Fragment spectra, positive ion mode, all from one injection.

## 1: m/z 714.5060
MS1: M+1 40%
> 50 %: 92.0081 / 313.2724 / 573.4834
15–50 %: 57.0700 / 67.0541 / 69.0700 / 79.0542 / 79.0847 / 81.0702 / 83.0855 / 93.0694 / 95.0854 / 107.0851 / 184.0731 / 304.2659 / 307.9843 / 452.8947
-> The ion is C39H73NO8P+. Likely class: Glycerophospholipids. RT 1157 s. Collision energy 30.
Annotated peaks: m/z 57.0700 C4H9+; m/z 67.0541 C5H7+; m/z 69.0700 C5H9+; m/z 79.0542 C6H7+; m/z 81.0702 C6H9+; m/z 83.0855 C6H11+; m/z 93.0694 C7H9+; m/z 95.0854 C7H11+; m/z 107.0851 C8H11+; m/z 184.0731 C5H15NO4P+; m/z 313.2724 C19H37O3+

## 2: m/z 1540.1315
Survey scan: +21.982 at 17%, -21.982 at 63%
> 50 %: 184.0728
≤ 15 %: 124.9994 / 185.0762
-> Tentative composition C86H161N2O16P2+. RT 1154 s. Collision energy 30.
Annotated peaks: m/z 124.9994 C2H6O4P+; m/z 184.0728 C5H15NO4P+

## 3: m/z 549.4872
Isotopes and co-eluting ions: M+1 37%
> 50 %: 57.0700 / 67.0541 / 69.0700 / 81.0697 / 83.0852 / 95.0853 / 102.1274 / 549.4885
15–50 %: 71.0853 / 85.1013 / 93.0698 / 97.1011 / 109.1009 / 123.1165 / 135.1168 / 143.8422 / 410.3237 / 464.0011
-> The ion is C35H65O4+. Likely class: Glycerolipids. RT 1167 s. Collision energy 30.
Annotated peaks: m/z 57.0700 C4H9+; m/z 67.0541 C5H7+; m/z 69.0700 C5H9+; m/z 71.0853 C5H11+; m/z 81.0697 C6H9+; m/z 83.0852 C6H11+; m/z 85.1013 C6H13+; m/z 93.0698 C7H9+; m/z 95.0853 C7H11+; m/z 97.1011 C7H13+; m/z 109.1009 C8H13+; m/z 123.1165 C9H15+; m/z 135.1168 C10H15+; m/z 549.4885 precursor

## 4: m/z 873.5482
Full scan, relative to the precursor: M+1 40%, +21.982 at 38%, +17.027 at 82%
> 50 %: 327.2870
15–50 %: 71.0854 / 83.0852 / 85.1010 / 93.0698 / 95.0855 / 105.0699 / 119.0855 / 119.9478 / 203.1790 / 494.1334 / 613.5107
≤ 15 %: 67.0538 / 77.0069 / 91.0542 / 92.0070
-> Tentative composition C46H82O13P+. Likely class: Glycerophospholipids. RT 1150 s. Collision energy 30.
Annotated peaks: m/z 67.0538 C5H7+; m/z 71.0854 C5H11+; m/z 83.0852 C6H11+; m/z 85.1010 C6H13+; m/z 91.0542 C7H7+; m/z 93.0698 C7H9+; m/z 95.0855 C7H11+; m/z 105.0699 C8H9+; m/z 119.0855 C9H11+; m/z 203.1790 C15H23+

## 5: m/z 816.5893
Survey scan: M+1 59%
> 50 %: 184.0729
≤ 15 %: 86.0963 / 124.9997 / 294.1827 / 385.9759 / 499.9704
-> Tentative composition C46H84NNaO7P+. Likely class: Glycerophospholipids. RT 1166 s. Collision energy 30.
Annotated peaks: m/z 86.0963 C5H12N+

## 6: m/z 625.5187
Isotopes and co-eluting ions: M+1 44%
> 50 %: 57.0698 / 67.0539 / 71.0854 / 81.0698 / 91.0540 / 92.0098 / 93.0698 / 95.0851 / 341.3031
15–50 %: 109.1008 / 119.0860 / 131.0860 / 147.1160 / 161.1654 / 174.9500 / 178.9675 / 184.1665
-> Tentative composition C41H69O4+. This scan alone may not settle the call. RT 1143 s. Collision energy 30.
Annotated peaks: m/z 57.0698 C4H9+; m/z 67.0539 C5H7+; m/z 71.0854 C5H11+; m/z 81.0698 C6H9+; m/z 91.0540 C7H7+; m/z 93.0698 C7H9+; m/z 95.0851 C7H11+; m/z 109.1008 C8H13+; m/z 119.0860 C9H11+; m/z 131.0860 C10H11+; m/z 147.1160 C11H15+; m/z 341.3031 C21H41O3+

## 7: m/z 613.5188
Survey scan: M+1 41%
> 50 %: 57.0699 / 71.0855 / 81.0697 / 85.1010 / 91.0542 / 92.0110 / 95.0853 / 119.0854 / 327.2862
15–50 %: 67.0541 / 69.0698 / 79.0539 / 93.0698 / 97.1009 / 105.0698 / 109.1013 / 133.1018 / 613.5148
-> The ion is C40H69O4+. Likely class: Glycerolipids. RT 1148 s. Collision energy 30.
Annotated peaks: m/z 57.0699 C4H9+; m/z 67.0541 C5H7+; m/z 69.0698 C5H9+; m/z 71.0855 C5H11+; m/z 79.0539 C6H7+; m/z 81.0697 C6H9+; m/z 85.1010 C6H13+; m/z 91.0542 C7H7+; m/z 93.0698 C7H9+; m/z 95.0853 C7H11+; m/z 97.1009 C7H13+; m/z 105.0698 C8H9+; m/z 109.1013 C8H13+; m/z 119.0854 C9H11+; m/z 133.1018 C10H13+; m/z 613.5148 precursor

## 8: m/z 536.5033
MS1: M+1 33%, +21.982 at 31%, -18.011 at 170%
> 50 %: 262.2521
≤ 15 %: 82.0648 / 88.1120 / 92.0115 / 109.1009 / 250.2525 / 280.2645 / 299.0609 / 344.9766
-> Tentatively the lipid Cer 34:2;O2 (C34H65NO3, [M+H]+). RT 1163 s. Collision energy 30.
Annotated peaks: m/z 250.2525 C17H32N+; m/z 262.2521 C18H32N+

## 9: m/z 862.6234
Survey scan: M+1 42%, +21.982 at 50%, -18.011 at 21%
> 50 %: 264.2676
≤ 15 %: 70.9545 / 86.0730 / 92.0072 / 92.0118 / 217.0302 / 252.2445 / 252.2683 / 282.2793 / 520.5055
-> Tentatively the lipid Hex2Cer 34:1;O2 (C46H87NO13, [M+H]+). RT 1147 s. Collision energy 30.
Annotated peaks: m/z 252.2683 C17H34N+; m/z 264.2676 C18H34N+; m/z 282.2793 C18H36NO+

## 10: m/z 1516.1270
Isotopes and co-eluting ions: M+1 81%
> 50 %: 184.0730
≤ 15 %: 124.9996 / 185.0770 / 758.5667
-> Probably PC 34:2, C42H80NO8P, as [2M+H]+. This ion alone may not settle the call. RT 1155 s. Collision energy 30.
Annotated peaks: m/z 124.9996 C2H6O4P+; m/z 184.0730 C5H15NO4P+

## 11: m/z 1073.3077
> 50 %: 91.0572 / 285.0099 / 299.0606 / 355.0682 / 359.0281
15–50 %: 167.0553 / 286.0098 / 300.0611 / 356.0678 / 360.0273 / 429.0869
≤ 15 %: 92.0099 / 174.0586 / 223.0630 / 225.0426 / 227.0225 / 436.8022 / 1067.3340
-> Likely siloxane background ion. RT 1160 s. Collision energy 30.

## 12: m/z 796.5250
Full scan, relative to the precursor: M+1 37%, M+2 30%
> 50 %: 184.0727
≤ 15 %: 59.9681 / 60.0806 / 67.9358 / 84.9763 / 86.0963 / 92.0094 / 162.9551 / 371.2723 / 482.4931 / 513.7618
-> Probably PC 34:2, C42H80NO8P, as [M+K]+. This ion alone may not settle the call. RT 1160 s. Collision energy 30.
Annotated peaks: m/z 86.0963 C5H12N+; m/z 162.9551 C2H5KO4P+

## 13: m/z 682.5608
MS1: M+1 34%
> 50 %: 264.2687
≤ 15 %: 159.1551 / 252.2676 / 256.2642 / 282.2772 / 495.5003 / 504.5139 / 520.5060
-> Probably HexCer 34:1;O2, C40H77NO8, as [M+H-H2O]+. RT 1164 s. Collision energy 30.
Annotated peaks: m/z 252.2676 C17H34N+; m/z 264.2687 C18H34N+

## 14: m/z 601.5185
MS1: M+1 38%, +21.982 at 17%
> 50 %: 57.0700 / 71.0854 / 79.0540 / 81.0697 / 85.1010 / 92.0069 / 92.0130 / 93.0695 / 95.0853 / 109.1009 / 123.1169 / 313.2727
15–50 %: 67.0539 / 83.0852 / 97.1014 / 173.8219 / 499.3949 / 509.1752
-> Tentative composition C39H69O4+. RT 1160 s. Collision energy 30.
Annotated peaks: m/z 57.0700 C4H9+; m/z 67.0539 C5H7+; m/z 71.0854 C5H11+; m/z 79.0540 C6H7+; m/z 81.0697 C6H9+; m/z 83.0852 C6H11+; m/z 85.1010 C6H13+; m/z 93.0695 C7H9+; m/z 95.0853 C7H11+; m/z 97.1014 C7H13+; m/z 109.1009 C8H13+; m/z 123.1169 C9H15+; m/z 313.2727 C19H37O3+

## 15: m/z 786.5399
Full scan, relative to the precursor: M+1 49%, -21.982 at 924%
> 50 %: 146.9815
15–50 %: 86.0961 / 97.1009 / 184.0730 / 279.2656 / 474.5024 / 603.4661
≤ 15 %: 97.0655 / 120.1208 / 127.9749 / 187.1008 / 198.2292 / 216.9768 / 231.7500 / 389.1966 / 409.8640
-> Likely formula C44H78NO7P ([M+Na]+, ion C44H78NNaO7P+). This scan alone may not settle the call. RT 1145 s. Collision energy 30.
Annotated peaks: m/z 86.0961 C5H12N+; m/z 97.0655 C6H9O+; m/z 97.1009 C7H13+; m/z 146.9815 C2H5NaO4P+; m/z 216.9768 C6H4NO6P+•; m/z 279.2656 C17H36NaO+; m/z 474.5024 C33H64N+

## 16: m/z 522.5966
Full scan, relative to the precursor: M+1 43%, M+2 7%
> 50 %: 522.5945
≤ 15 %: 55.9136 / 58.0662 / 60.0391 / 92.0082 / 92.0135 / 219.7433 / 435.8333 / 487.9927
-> Tentative composition C36H76N+. This scan alone may not settle the call. RT 1144 s. Collision energy 30.

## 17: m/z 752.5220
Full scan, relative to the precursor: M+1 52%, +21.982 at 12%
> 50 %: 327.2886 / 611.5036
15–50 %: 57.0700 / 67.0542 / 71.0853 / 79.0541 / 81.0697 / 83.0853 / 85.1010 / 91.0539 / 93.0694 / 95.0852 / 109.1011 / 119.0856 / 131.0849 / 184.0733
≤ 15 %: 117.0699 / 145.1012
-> Tentative composition C42H75NO8P+. Likely class: Glycerophospholipids. RT 1162 s. Collision energy 30.
Annotated peaks: m/z 57.0700 C4H9+; m/z 67.0542 C5H7+; m/z 71.0853 C5H11+; m/z 79.0541 C6H7+; m/z 81.0697 C6H9+; m/z 83.0853 C6H11+; m/z 85.1010 C6H13+; m/z 91.0539 C7H7+; m/z 93.0694 C7H9+; m/z 95.0852 C7H11+; m/z 109.1011 C8H13+; m/z 117.0699 C9H9+; m/z 119.0856 C9H11+; m/z 131.0849 C10H11+; m/z 145.1012 C11H13+; m/z 184.0733 C5H15NO4P+; m/z 327.2886 C20H39O3+; m/z 611.5036 C40H67O4+ (C2H8NO4P lost)

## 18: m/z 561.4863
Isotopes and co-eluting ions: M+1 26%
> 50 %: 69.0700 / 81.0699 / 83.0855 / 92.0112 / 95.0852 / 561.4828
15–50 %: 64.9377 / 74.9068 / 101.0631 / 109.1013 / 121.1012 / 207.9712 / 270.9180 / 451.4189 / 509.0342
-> By mass alone: 121.1012 C9H13+, 109.1013 C8H13+, 95.0852 C7H11+, 83.0855 C6H11+, 81.0699 C6H9+, 69.0700 C5H9+. No confident formula. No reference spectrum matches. RT 1143 s. Collision energy 30.

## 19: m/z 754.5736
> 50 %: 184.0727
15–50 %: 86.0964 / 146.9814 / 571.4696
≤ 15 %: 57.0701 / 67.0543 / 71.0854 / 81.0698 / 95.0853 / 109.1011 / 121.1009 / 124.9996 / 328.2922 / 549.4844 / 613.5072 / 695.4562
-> Tentative composition C43H81NO7P+. The spectrum may be mixed. RT 1165 s. Collision energy 30.
Annotated peaks: m/z 86.0964 C5H12N+; m/z 184.0727 C5H15NO4P+; m/z 571.4696 C37H63O4+ (C6H18NO3P lost)

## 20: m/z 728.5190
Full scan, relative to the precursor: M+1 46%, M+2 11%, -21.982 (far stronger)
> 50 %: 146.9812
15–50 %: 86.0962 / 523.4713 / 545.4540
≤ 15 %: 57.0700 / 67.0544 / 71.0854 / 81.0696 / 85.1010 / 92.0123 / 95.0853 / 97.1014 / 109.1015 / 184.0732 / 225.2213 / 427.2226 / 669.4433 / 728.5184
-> Likely formula C38H76NO8P ([M+Na]+, ion C38H76NNaO8P+). RT 1147 s. Collision energy 30.
Annotated peaks: m/z 57.0700 C4H9+; m/z 71.0854 C5H11+; m/z 81.0696 C6H9+; m/z 85.1010 C6H13+; m/z 86.0962 C5H12N+; m/z 95.0853 C7H11+; m/z 109.1015 C8H13+; m/z 146.9812 C2H5NaO4P+; m/z 523.4713 C33H63O4+; m/z 669.4433 C35H67NaO8P+ (C3H9N lost); m/z 728.5184 precursor

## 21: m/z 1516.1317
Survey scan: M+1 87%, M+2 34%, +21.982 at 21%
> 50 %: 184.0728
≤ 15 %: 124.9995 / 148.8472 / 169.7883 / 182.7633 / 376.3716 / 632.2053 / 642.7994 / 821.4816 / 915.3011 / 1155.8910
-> [2M+H]+ of PC 34:2, C42H80NO8P. This ion alone may not settle the call. RT 1165 s. Collision energy 30.
Annotated peaks: m/z 124.9995 C2H6O4P+; m/z 184.0728 C5H15NO4P+

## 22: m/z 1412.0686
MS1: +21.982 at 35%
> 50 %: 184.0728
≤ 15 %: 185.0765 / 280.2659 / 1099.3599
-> Tentatively the lipid PC 30:0 (C38H76NO8P, [2M+H]+). This ion alone may not settle the call. RT 1148 s. Collision energy 30.
Annotated peaks: m/z 184.0728 C5H15NO4P+

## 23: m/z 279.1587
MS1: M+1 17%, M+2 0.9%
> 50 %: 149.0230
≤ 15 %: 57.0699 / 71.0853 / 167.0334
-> Tentatively MEHP, CCCCC(CC)COC(=O)c1ccccc1C(=O)O (C16H22O4, [M+H]+). Likely class: Benzene and substituted derivatives. RT 1145 s. Collision energy 30.
Annotated peaks: m/z 57.0699 C4H9+; m/z 71.0853 C5H11+; m/z 149.0230 C8H5O3+ (C8H18O lost)
Possible structures for C16H22O4 [M+H]+ (probability): MEHP, CCCCC(CC)COC(=O)c1ccccc1C(=O)O (0.66); Octyl hydrogen phthalate, CCCCCCCCOC(=O)c1ccccc1C(=O)O (0.04); none of these (0.30)

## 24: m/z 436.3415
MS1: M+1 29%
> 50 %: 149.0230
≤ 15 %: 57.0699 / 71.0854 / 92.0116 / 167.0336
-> Likely formula C26H42O4 ([M+NH4]+, ion C26H46NO4+). RT 1166 s. Collision energy 30.
Annotated peaks: m/z 57.0699 C4H9+; m/z 71.0854 C5H11+; m/z 149.0230 C8H5O3+; m/z 167.0336 C8H7O4+
Possible structures for C26H42O4 [M+NH4]+ (probability): Dinonyl phthalate, CCCCCCCCCOC(=O)c1ccccc1C(=O)OCCCCCCCCC (0.11); Octyl decyl phthalate, CCCCCCCCCCOC(=O)c1ccccc1C(=O)OCCCCCCCC (0.05); 1-O-heptyl 2-O-undecyl benzene-1,2-dicarboxylate, CCCCCCCCCCCOC(=O)c1ccccc1C(=O)OCCCCCCC (0.04); bis(2-ethylheptyl) benzene-1,2-dicarboxylate, CCCCCC(CC)COC(=O)c1ccccc1C(=O)OCC(CC)CCCCC (0.03); none of these (0.77)

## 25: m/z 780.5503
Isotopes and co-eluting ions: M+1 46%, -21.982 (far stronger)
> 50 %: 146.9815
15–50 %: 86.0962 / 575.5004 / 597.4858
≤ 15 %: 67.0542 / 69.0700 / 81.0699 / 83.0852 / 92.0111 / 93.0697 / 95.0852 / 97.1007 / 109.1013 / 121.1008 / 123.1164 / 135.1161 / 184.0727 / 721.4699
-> Likely formula C42H80NO8P ([M+Na]+, ion C42H80NNaO8P+). Likely class: Glycerophospholipids. RT 1159 s. Collision energy 30.
Annotated peaks: m/z 69.0700 C5H9+; m/z 81.0699 C6H9+; m/z 83.0852 C6H11+; m/z 86.0962 C5H12N+; m/z 95.0852 C7H11+; m/z 97.1007 C7H13+; m/z 121.1008 C9H13+; m/z 146.9815 C2H5NaO4P+

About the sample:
Source: Mus musculus
MS platform: Thermo Q Exactive Orbitrap
Sample: treatment: odd-chain fatty acid mix (FA 15:0, FA 17:0); genotype: wild type; dose: 100 uM; material: differentiated adipocytes (cultured cells); strain: 3T3-L1; time: 96 h
Dataset: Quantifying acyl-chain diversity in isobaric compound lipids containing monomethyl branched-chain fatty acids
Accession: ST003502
